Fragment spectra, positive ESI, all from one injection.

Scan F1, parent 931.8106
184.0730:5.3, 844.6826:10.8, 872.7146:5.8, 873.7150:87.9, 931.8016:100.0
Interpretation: The ion is C57H107N2O7+. Another ion of the same compound would help confirm this. Retention time: 9.6 min.

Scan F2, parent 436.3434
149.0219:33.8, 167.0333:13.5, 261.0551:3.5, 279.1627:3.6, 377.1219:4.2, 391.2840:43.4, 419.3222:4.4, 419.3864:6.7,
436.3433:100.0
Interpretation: C26H46NO4+; most likely C26H42O4 as [M+NH4]+. No structure assigned. Likely class: Benzene and substituted derivatives. This scan alone may not settle the call. Estimated probability 0.83. Retention time: 9.7 min.
Assigned peaks: 167.0333 = C8H7O4+; 391.2840 = C24H39O4+ (loss of C2H7N); 436.3433 = C26H46NO4+ (precursor)

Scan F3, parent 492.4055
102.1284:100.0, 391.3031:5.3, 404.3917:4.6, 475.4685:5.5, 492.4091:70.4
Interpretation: Fragments with one fitting formula: 102.1284 C6H16N+. Ranked ion formulas (unconfirmed): C30H54NO4+ (47% of fragment height). If right, neutral C30H53NO4, [M+H]+. Retention time: 9.9 min.

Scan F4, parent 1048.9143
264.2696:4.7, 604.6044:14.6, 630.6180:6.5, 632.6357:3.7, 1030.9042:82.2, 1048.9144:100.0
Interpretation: Ion formula probably C64H122NO9+. Likely class: Sphingolipids. Estimated probability 0.89. Retention time: 10.0 min.
Assigned peaks: 264.2696 = C18H34N+; 604.6044 = C40H78NO2+; 630.6180 = C42H80NO2+; 632.6357 = C42H82NO2+; 1030.9042 = C64H120NO8+ (loss of H2O); 1048.9144 = C64H122NO9+ (precursor)

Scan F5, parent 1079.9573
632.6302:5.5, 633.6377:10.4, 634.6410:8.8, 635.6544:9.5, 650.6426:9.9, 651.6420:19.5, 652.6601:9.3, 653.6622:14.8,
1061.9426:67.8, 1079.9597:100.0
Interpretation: Ion formula probably C65H127N2O9+. Another ion of the same compound would help confirm this. Estimated probability 0.62. Retention time: 10.2 min.
Assigned peaks: 632.6302 = C42H82NO2+; 650.6426 = C42H84NO3+; 651.6420 = C41H83N2O3+; 652.6601 = C42H86NO3+; 653.6622 = C46H85O+; 1061.9426 = C65H125N2O8+ (loss of H2O); 1079.9597 = C65H127N2O9+ (precursor)

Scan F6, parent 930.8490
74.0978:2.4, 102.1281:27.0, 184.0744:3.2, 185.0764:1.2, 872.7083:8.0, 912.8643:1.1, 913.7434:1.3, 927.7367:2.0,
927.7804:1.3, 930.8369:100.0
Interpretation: Ion formula probably C59H112NO6+. This scan alone may not settle the call. Estimated probability 0.80. Retention time: 10.2 min.
Assigned peaks: 184.0744 = C12H10NO+; 930.8369 = C59H112NO6+ (precursor)

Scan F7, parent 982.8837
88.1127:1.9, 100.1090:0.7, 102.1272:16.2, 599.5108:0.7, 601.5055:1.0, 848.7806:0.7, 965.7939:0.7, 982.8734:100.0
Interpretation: Ion formula probably C63H116NO6+. Estimated probability 0.51. Retention time: 10.3 min.
Assigned peaks: 848.7806 = C57H102NO3+; 982.8734 = C63H116NO6+ (precursor)

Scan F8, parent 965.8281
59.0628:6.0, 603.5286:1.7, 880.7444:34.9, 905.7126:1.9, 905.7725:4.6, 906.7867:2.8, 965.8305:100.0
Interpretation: Ion formula probably C61H109N2O6+. Another ion of the same compound would help confirm this. Retention time: 10.4 min.

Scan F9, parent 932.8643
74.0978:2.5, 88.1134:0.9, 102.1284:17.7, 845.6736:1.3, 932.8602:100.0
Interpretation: Ion formula probably C59H114NO6+. This scan alone may not settle the call. Estimated probability 0.73. Retention time: 10.4 min.

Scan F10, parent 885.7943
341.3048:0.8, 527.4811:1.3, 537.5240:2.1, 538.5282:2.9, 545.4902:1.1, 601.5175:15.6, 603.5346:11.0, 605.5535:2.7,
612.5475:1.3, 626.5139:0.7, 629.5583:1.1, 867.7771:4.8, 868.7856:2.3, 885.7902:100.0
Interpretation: Ion formula probably C57H105O6+. Retention time: 10.7 min.
Assigned peaks: 341.3048 = C21H41O3+; 527.4811 = C36H63O2+; 537.5240 = C35H69O3+; 545.4902 = C36H65O3+; 601.5175 = C39H69O4+; 603.5346 = C39H71O4+; 605.5535 = C39H73O4+; 867.7771 = C57H103O5+ (loss of H2O); 868.7856 = C57H104O5+•; 885.7902 = C57H105O6+ (precursor)

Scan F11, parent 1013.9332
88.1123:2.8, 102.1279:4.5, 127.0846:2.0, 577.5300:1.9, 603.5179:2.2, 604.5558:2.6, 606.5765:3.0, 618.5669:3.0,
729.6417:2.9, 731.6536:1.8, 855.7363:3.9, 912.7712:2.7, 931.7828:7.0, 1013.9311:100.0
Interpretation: Ion formula probably C65H122NO6+. The selected precursor is its M+1 isotope peak. Estimated probability 0.80. Retention time: 10.8 min.

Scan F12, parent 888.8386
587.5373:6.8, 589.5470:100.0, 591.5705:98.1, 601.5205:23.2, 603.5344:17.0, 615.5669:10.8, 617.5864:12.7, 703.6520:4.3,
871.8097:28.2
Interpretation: The ion is C57H110NO5+. Likely class: Glycerolipids. Estimated probability 0.99. Retention time: 11.0 min.
Assigned peaks: 587.5373 = C39H71O3+; 591.5705 = C39H75O3+; 603.5344 = C39H71O4+; 615.5669 = C41H75O3+; 617.5864 = C41H77O3+; 871.8097 = C57H107O5+ (loss of NH3)

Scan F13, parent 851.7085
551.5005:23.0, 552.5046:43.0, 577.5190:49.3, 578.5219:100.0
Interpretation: Ion formula probably C53H96NaO6+. Retention time: 11.1 min.

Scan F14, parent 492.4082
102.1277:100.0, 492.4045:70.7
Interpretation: Ion formula probably C30H54NO4+. Estimated probability 0.81. Retention time: 11.2 min.

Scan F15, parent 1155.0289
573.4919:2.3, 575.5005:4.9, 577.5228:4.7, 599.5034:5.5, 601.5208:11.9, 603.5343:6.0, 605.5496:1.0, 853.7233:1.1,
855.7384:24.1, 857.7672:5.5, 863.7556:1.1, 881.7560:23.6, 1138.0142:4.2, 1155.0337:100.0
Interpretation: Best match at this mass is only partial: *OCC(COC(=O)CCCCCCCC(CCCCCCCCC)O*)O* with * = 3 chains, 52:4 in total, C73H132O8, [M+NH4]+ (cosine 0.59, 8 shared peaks). Retention time: 11.2 min.

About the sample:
Source: Mus musculus
Study design: Male C57BL6 mice were fed control or high-fat diet, some given streptozotocin, and some switched back from high-fat to control chow (diet reversal). Plasma, sciatic nerve and dorsal root ganglia were collected at 16 or 24 weeks of age to study effects on neuropathy by lipidomics.
Sample: time: 16 weeks of age; strain: C57BL/6; material: sciatic nerve; treatment: high-fat diet plus streptozotocin
Title: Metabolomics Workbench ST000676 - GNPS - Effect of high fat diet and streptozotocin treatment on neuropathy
